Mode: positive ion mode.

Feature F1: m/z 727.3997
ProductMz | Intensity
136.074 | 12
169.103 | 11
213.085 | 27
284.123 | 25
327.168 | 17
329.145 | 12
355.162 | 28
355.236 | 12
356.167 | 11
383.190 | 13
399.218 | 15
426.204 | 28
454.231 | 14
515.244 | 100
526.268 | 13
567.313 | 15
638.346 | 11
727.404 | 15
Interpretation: Not annotated. Eluted at 187 s.

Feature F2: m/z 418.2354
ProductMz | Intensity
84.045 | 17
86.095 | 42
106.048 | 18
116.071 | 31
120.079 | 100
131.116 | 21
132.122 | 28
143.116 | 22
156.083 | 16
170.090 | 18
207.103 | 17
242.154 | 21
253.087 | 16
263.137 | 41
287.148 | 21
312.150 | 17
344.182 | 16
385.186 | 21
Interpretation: By mass alone: 116.071 C5H10NO2+, 84.045 C4H6NO+. Often a marker: 84.045 (glutamate or glutamine fragment); isomers are possible. Eluted at 210 s.

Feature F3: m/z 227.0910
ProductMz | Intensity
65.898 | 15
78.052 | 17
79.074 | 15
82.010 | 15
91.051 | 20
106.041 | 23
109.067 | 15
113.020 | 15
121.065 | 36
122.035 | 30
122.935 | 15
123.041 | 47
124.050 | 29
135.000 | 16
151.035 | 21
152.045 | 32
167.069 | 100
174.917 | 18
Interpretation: Tentative composition C11H15O5+. Some main peaks are unassigned, so the spectrum may be mixed. Eluted at 211 s.

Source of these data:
Study organism: Homo sapiens
Acquired on: maXis
Study design: Co-cultures of cystic fibrosis sputum samples with fermented food samples were grown in the WinCF system. Designs include fermented foods alone, sputum alone, sputum with food, and fermented foods at varying pH.
Food sample: FF12
Material: fermented food
Data set: CF Sputum vs. Food
